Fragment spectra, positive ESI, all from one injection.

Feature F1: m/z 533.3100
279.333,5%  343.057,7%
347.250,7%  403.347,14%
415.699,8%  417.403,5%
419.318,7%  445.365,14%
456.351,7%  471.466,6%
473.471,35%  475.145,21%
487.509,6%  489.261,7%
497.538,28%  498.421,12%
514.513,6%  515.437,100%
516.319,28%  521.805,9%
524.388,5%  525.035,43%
Tentative composition C30H45O8+. This scan alone may not settle the call. RT 651 s.

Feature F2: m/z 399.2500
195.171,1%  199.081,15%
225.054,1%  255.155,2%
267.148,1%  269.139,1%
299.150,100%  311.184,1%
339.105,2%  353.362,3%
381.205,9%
Ion formula C18H40O7P+; adduct and structure open. This scan alone may not settle the call. Much of the strong signal is not assigned to this ion. RT 662 s.

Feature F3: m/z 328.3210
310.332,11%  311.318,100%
Tentative composition C20H42NO2+. Estimated probability 0.79. RT 665 s.
Possible structures for C20H41NO2 [M+H]+ (probability): N,N-Dimethylsphingosine, CCCCCCCCCCCCCC=CC(O)C(CO)N(C)C (12%); 6-(tetradecylamino)hexanoic acid, CCCCCCCCCCCCCCNCCCCCC(=O)O (3%); none of these (85%)

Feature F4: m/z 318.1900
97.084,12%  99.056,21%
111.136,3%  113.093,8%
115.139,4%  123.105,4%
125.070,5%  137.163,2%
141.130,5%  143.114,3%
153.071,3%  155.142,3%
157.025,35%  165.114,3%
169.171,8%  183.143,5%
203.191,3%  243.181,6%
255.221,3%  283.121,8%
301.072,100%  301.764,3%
Ion formula C15H28NO6+; adduct and structure open. This scan alone may not settle the call. Much of the strong signal is not assigned to this ion. RT 669 s.

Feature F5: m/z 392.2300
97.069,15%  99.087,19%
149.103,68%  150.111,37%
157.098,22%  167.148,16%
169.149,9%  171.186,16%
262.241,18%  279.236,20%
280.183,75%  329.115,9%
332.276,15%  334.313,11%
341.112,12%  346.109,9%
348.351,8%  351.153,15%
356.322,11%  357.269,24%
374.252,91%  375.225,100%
Fragments with one fitting formula: 171.186 C10H23N2+, 157.098 C7H13N2O2+. RT 674 s.

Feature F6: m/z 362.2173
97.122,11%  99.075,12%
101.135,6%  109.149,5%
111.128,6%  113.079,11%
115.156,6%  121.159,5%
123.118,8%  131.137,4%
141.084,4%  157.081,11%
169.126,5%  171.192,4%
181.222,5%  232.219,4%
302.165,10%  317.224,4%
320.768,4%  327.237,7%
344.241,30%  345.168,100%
Ion formula C17H32NO7+; adduct and structure open. This scan alone may not settle the call. RT 677 s.

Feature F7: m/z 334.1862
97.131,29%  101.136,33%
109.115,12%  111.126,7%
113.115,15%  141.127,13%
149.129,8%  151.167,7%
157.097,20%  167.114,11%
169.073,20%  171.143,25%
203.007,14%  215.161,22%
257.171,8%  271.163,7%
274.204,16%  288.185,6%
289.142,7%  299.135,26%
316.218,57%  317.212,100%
Tentative composition C15H28NO7+. This scan alone may not settle the call. RT 680 s.

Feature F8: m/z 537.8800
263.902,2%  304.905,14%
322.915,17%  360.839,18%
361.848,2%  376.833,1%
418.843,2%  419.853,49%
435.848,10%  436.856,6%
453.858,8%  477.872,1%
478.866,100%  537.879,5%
Likely inorganic or metal-containing ion. Estimated probability 0.80. RT 685 s.

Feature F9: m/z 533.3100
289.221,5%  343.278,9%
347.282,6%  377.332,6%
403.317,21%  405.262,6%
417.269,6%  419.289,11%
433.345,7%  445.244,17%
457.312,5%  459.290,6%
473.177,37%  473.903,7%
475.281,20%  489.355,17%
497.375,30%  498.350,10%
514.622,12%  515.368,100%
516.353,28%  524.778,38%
Tentative composition C30H45O8+. This scan alone may not settle the call. RT 697 s.

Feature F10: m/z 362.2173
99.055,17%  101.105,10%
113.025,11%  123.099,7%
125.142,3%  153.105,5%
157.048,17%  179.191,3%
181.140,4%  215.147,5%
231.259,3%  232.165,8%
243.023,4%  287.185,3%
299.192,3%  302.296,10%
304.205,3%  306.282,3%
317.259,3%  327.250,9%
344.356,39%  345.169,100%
Ion formula C17H32NO7+; adduct and structure open. This scan alone may not settle the call. RT 701 s.

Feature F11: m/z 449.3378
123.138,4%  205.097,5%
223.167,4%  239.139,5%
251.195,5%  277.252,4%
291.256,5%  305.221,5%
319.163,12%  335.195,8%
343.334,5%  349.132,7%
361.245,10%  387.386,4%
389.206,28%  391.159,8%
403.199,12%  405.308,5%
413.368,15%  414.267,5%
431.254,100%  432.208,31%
Tentative composition C26H45N2O4+. This scan alone may not settle the call. RT 703 s.

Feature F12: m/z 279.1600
95.085,7%(C7H11+)  109.101,10%(C8H13+)
121.101,7%(C9H13+)  123.081,9%(C8H11O+)
123.117,8%(C9H15+)  137.096,14%(C9H13O+)
139.112,5%(C9H15O+)  149.023,8%(C8H5O3+)
149.133,6%(C11H17+)  151.112,6%(C10H15O+)
163.112,5%(C11H15O+)  191.105,10%
191.144,6%(C13H19O+ (loss of C3H4O3))  221.116,7%
233.116,6%(C14H17O3+ (loss of C2H6O))  233.154,6%(C15H21O2+ (loss of CH2O2))
243.139,7%(C16H19O2+ (loss of 2 H2O))  261.110,5%
261.148,13%(C16H21O3+ (loss of H2O))  261.185,10%
261.221,14%  279.157,100%(C16H23O4+ (precursor))
C16H23O4+; most likely C16H22O4 as [M+H]+. No structure assigned. Estimated probability 0.77. RT 709 s.
Possible structures for C16H22O4 [M+H]+ (probability): Dibutyl phthalate, CCCCOC(=O)c1ccccc1C(=O)OCCCC (10%); none of these (90%)

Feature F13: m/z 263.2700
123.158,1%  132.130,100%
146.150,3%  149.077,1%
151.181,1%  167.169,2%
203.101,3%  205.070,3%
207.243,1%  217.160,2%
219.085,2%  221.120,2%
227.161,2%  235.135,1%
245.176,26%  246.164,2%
Tentative composition C14H35N2O2+. This scan alone may not settle the call. Much of the strong signal is not assigned to this ion. RT 717 s.

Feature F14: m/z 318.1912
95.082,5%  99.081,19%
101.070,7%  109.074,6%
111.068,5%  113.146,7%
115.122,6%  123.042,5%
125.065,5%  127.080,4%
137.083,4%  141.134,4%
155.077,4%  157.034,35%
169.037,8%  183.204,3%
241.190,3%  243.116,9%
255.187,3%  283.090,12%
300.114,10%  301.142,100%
Ion formula C15H28NO6+; adduct and structure open. This scan alone may not settle the call. Much of the strong signal is not assigned to this ion. RT 719 s.

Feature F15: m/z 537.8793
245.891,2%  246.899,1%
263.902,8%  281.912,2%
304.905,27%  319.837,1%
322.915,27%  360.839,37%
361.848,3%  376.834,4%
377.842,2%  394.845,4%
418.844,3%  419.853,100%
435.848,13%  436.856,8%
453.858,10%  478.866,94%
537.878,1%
Likely inorganic or metal-containing ion. Estimated probability 0.80. RT 723 s.

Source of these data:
Organism or sample type: Homo sapiens
MS platform: LTQ Velos ETD
Study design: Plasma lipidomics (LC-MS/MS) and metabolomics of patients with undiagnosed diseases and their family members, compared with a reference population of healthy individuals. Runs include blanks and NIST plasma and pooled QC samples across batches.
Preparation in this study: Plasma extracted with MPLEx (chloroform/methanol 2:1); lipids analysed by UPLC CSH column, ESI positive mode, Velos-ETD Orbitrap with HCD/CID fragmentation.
Method: LC-MS/MS lipidomics, positive mode
Clinical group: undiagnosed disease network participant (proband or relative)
Material: blood plasma
Dataset: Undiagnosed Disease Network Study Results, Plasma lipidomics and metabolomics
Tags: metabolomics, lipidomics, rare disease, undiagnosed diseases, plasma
